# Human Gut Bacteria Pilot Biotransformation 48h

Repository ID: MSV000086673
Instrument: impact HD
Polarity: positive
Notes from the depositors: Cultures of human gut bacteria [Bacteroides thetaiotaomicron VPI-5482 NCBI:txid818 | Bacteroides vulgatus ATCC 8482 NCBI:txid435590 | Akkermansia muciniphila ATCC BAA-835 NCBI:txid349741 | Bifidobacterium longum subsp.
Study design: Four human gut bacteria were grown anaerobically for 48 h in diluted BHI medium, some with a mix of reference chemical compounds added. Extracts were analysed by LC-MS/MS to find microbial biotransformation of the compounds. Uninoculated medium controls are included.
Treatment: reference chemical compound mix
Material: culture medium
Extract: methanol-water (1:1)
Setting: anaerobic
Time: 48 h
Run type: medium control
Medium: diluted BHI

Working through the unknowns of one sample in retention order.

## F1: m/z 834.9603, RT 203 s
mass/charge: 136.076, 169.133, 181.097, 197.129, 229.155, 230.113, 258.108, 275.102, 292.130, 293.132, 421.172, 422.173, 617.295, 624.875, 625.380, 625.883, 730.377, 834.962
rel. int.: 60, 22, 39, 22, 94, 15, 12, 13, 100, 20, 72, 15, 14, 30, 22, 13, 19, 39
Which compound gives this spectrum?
By mass alone: 136.076 C8H10NO+. No confident formula. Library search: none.

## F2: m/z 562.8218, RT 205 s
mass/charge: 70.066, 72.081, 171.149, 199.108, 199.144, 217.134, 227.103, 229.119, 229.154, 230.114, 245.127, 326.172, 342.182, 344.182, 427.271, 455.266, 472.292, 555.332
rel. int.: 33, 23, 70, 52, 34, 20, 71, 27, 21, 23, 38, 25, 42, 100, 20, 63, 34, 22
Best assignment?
By mass alone: 171.149 C9H19N2O+, 72.081 C4H10N+, 70.066 C4H8N+. No confident formula. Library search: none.

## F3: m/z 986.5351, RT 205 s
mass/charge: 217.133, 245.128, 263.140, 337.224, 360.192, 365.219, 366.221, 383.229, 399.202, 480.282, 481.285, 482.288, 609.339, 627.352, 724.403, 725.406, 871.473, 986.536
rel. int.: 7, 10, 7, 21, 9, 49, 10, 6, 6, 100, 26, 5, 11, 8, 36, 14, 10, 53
label: C13H17N2O+, C14H17N2O2+, C14H19N2O3+, C17H29N4O3+, -, -, -, -, -, -, -, -, -, -, -, -, -, C51H72N9O11+ (precursor)
Identity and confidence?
[M+H]+ of C51H71N9O11; a weak lead is CCC(C)C(NC(=O)C1CCCN1C(=O)CNC(=O)C1CCCN1C(=O)C(Cc1ccccc1)NC(=O)C1CCCN1C(=O)C(Cc1ccc(O)cc1)NC(=O)C(N)C(C)C)C(=O)N1CCCC1C(=O)O or something close to it. Likely class: Carboxylic acids and derivatives. Estimated probability 0.53.
Candidates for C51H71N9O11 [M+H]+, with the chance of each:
  CCC(C)C(NC(=O)C1CCCN1C(=O)CNC(=O)C1CCCN1C(=O)C(Cc1ccccc1)NC(=O)C1CCCN1C(=O)C(Cc1ccc(O)cc1)NC(=O)C(N)C(C)C)C(=O)N1CCCC1C(=O)O: 53%
  CC(C)CC(NC(=O)C1CCCN1C(=O)CNC(=O)C1CCCN1C(=O)C(Cc1ccccc1)NC(=O)C1CCCN1C(=O)C(Cc1ccc(O)cc1)NC(=O)C(N)C(C)C)C(=O)N1CCCC1C(=O)O (in silico): 3%
  not listed: 44%

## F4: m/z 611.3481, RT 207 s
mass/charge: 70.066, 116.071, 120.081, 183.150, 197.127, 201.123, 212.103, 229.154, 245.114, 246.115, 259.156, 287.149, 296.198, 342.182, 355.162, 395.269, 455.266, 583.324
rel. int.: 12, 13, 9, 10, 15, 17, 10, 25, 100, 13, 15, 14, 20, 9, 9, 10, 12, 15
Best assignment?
By mass alone: 120.081 C8H10N+, 116.071 C5H10NO2+, 70.066 C4H8N+. No confident formula. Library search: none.

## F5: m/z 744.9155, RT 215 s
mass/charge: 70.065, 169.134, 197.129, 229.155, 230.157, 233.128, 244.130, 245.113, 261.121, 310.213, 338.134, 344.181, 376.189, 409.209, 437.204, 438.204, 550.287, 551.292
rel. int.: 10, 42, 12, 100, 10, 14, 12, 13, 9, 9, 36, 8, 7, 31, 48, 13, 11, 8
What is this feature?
By mass alone: 169.134 C9H17N2O+, 70.065 C4H8N+. No confident formula. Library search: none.

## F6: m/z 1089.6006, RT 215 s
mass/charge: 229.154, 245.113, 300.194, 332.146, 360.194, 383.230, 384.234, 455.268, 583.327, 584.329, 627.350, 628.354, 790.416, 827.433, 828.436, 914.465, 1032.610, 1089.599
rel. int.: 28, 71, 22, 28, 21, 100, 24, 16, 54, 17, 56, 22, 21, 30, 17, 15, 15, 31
label: C11H21N2O3+, -, -, -, -, -, -, -, -, -, -, -, -, -, -, -, -, C55H81N10O13+ (precursor)
Identity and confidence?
Likely formula C55H80N10O13 ([M+H]+, ion C55H81N10O13+). A better scan would help confirm this. Estimated probability 0.91.

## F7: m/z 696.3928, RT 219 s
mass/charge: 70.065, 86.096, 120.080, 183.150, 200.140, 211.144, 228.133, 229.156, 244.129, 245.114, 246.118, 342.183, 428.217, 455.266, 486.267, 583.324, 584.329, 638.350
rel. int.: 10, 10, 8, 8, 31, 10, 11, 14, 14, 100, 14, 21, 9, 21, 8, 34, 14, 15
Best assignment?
By mass alone: 120.080 C8H10N+, 86.096 C5H12N+, 70.065 C4H8N+. No confident formula. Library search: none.

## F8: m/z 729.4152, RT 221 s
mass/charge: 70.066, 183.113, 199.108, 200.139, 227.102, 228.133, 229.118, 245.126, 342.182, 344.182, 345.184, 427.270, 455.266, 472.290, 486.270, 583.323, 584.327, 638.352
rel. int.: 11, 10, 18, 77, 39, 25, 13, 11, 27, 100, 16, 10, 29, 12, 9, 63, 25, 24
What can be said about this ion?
Precursor loses C3H9NO2 to 638.352. By mass alone: 70.066 C4H8N+. No confident formula. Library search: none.

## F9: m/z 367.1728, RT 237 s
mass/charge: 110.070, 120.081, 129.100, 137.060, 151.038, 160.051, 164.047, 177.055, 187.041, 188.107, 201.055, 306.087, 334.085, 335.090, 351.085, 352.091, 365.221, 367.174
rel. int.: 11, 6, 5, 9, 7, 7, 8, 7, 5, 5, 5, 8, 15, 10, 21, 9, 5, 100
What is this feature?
By mass alone: 137.060 C8H9O2+, 120.081 C8H10N+. No confident formula. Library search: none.

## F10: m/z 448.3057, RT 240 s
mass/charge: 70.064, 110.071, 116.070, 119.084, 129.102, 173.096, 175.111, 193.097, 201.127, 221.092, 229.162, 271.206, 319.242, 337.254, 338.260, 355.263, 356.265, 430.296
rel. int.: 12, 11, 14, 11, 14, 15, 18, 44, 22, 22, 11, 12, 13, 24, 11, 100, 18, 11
label: C4H8N+, -, C5H10NO2+, -, -, C12H13O+, C12H15O+, -, C14H17O+, -, -, C19H27O+, C24H31+, -, -, C24H35O2+, -, C26H40NO4+
What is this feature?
Likely formula C26H41NO5 ([M+H]+, ion C26H42NO5+). Likely class: Steroids and steroid derivatives. Estimated probability 0.85.
Candidates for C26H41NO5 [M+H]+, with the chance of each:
  7-oxo-glycolithocholate, CC(CCC(=O)NCC(=O)O)C1CCC2C3C(=O)CC4CC(O)CCC4(C)C3CCC12C: 11%
  CC(CCC(=O)NCC(=O)O)C1CCC2C3CC(=O)C4CC(O)CCC4(C)C3CCC12C (in silico): 6%
  not listed: 83%

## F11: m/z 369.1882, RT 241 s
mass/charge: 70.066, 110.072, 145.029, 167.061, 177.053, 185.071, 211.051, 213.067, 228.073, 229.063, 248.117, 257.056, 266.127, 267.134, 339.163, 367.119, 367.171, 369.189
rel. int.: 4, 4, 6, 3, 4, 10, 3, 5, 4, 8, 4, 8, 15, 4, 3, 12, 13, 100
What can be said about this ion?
By mass alone: 70.066 C4H8N+. No confident formula. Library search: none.

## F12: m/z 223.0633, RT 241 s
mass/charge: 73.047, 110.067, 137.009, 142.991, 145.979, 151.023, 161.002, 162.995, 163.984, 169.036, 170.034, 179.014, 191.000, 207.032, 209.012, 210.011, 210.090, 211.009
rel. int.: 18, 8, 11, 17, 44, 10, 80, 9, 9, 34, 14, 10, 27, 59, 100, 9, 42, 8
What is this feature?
Likely iron adduct ion: FeC8H18NONa+. Estimated probability 0.78.

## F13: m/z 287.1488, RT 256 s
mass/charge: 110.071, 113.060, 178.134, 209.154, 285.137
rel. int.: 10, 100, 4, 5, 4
label: -, C6H9O2+, -, C13H21O2+, -
What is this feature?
Tentatively C=C(C)C(=O)OCCOCCOCCOC(=O)C(=C)C (C14H22O6, [M+H]+). Estimated probability 0.67.
Candidates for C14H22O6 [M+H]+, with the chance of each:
  C=C(C)C(=O)OCCOCCOCCOC(=O)C(=C)C: 67%
  not listed: 33%

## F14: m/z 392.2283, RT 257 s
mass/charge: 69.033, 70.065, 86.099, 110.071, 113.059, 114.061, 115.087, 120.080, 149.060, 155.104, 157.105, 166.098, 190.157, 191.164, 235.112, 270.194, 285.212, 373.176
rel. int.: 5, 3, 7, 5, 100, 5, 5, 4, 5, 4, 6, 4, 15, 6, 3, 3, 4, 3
label: C4H5O+, -, -, -, C6H9O2+, -, -, -, C9H9O2+, -, -, -, -, C10H23O3+, -, -, -, -
What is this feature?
Tentatively C=C(C)C(=O)OCCOCCOCCOCCOCCOC(=O)C(=C)C (C18H30O8, [M+NH4]+). Estimated probability 0.57.
Candidates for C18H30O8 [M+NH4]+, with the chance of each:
  C=C(C)C(=O)OCCOCCOCCOCCOCCOC(=O)C(=C)C: 57%
  not listed: 43%

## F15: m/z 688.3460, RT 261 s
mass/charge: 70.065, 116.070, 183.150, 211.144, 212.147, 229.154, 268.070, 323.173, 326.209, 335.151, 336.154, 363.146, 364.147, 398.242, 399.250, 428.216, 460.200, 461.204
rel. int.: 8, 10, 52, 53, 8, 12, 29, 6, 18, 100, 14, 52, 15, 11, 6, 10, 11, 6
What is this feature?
By mass alone: 116.070 C5H10NO2+, 70.065 C4H8N+. No confident formula. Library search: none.

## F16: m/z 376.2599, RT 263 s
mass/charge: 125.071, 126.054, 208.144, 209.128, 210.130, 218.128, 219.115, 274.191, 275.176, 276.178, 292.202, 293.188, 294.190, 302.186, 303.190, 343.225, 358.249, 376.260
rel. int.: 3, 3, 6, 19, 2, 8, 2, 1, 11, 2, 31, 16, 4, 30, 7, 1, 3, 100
label: C6H9N2O+, C6H8NO2+, C11H18N3O+, C11H17N2O2+, -, C12H16N3O+, -, C16H24N3O+, C16H23N2O2+ (piece *c1cc(NC(=O)C(C)(C)C)cc(NC(=O)C(C)(C)C)c1), -, C16H26N3O2+ (piece *Nc1cc(NC(=O)C(C)(C)C)cc(NC(=O)C(C)(C)C)c1), -, -, C17H24N3O2+, -, -, C21H32N3O2+, C21H34N3O3+ (precursor)
What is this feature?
Likely CC(C)(C)C(=O)Nc1cc(NC(=O)C(C)(C)C)cc(NC(=O)C(C)(C)C)c1 (C21H33N3O3, [M+H]+). Estimated probability 0.71.
Candidates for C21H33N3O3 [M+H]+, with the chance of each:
  CC(C)(C)C(=O)Nc1cc(NC(=O)C(C)(C)C)cc(NC(=O)C(C)(C)C)c1: 71%
  not listed: 29%

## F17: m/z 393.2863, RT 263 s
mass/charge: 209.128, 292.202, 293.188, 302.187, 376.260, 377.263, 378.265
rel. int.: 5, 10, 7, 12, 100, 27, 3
label: C11H17N2O2+, C16H26N3O2+, -, C19H26O3+•, C21H34N3O3+, -, -
Best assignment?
Tentatively CC(C)(C)C(=O)Nc1cc(NC(=O)C(C)(C)C)cc(NC(=O)C(C)(C)C)c1 (C21H33N3O3, [M+NH4]+). Likely class: Benzene and substituted derivatives. Estimated probability 0.67.
Candidates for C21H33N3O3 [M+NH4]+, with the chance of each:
  CC(C)(C)C(=O)Nc1cc(NC(=O)C(C)(C)C)cc(NC(=O)C(C)(C)C)c1: 67%
  N-[3,5-bis(2-methylbutanoylamino)phenyl]-2-methylbutanamide, CCC(C)C(=O)Nc1cc(NC(=O)C(C)CC)cc(NC(=O)C(C)CC)c1: 5%
  not listed: 28%

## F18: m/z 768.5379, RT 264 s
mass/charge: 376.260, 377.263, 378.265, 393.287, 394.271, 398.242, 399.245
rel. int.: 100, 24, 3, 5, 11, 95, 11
label: -, -, -, -, -, C23H32N3O3+, -
Which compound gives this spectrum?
Tentatively CC(C)(C)C(=O)Nc1cc(NC(=O)C(C)(C)C)cc(NC(=O)C(C)(C)C)c1 (C21H33N3O3, [2M+NH4]+). This ion alone may not settle the call. Estimated probability 0.65.

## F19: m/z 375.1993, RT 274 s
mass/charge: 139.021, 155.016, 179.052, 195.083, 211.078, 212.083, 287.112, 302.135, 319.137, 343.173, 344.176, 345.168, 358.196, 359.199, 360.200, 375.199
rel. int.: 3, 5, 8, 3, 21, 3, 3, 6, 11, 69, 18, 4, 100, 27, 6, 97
label: -, C7H7O2S+, C10H11OS+, -, C11H15O2S+, -, -, -, C18H23O3S+, C21H27O2S+, -, -, C22H30O2S+•, -, -, C22H31O3S+ (precursor)
Best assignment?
Tentative composition C22H31O3S+. Estimated probability 0.67.
Candidates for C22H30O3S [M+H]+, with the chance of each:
  Cc1cc(S(=O)c2cc(C)c(O)c(C(C)(C)C)c2)cc(C(C)(C)C)c1O: 24%
  Cc1cc(O)c(C(C)(C)C)cc1S(=O)c1cc(C(C)(C)C)c(O)cc1C: 23%
  Cc1cc(O)cc(C(C)(C)C)c1S(=O)c1c(C)cc(O)cc1C(C)(C)C: 4%
  not listed: 49%

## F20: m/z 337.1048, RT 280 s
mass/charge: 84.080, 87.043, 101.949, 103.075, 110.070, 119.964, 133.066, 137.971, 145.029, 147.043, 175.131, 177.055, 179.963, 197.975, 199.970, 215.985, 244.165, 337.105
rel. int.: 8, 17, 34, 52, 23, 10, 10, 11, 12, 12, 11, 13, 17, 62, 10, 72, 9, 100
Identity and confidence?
By mass alone: 110.070 C5H8N3+, 103.075 C5H11O2+, 87.043 C4H7O2+. No confident formula. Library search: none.

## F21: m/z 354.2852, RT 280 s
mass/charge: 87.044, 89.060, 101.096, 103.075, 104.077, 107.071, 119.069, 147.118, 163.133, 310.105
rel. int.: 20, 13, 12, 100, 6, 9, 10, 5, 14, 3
label: C4H7O2+, C4H9O2+, C6H13O+, C5H11O2+, -, C4H11O3+, -, -, C8H19O3+, -
What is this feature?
Likely formula C17H36O6 ([M+NH4]+, ion C17H40NO6+). Estimated probability 0.90.
Candidates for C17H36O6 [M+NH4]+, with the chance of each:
  CCCCOCCOCCOCOCCOCCOCCCC: 42%
  not listed: 58%

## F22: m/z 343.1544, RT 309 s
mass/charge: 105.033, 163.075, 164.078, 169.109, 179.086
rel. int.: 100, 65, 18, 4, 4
label: C7H5O+, C10H11O2+, -, -, -
What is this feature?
Likely Di(propylene glycol) dibenzoate, CC(COCC(C)OC(=O)c1ccccc1)OC(=O)c1ccccc1 or a close isomer (C20H22O5, [M+H]+). Likely class: Benzene and substituted derivatives. Estimated probability 0.78.
Candidates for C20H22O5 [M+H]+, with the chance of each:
  Di(propylene glycol) dibenzoate, CC(COCC(C)OC(=O)c1ccccc1)OC(=O)c1ccccc1: 46%
  3-(3-benzoyloxypropoxy)propyl benzoate, O=C(OCCCOCCCOC(=O)c1ccccc1)c1ccccc1: 18%
  2-(2-benzoyloxypropoxy)propyl benzoate, CC(COC(=O)c1ccccc1)OCC(C)OC(=O)c1ccccc1: 11%
  3-(2-benzoyloxypropoxy)propyl benzoate, CC(COCCCOC(=O)c1ccccc1)OC(=O)c1ccccc1: 9%
  not listed: 16%

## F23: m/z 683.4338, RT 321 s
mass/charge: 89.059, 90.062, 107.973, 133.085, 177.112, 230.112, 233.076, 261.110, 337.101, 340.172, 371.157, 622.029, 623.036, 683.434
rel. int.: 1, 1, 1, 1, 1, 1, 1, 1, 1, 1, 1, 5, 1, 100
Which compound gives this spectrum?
Composition C35H64NaO11+; not identified further. This ion alone may not settle the call.

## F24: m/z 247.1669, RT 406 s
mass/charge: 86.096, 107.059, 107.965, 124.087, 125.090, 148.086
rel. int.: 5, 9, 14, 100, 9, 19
label: C5H12N+, -, -, C6H10N3+, -, C8H10N3+
What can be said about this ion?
Tentative composition C12H19N6+. Estimated probability 0.74.

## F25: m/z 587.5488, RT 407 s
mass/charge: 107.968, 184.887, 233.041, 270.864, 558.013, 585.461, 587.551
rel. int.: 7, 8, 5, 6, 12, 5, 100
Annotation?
Reads as inorganic or metal-containing ion. A better scan would help confirm this. Estimated probability 0.76.
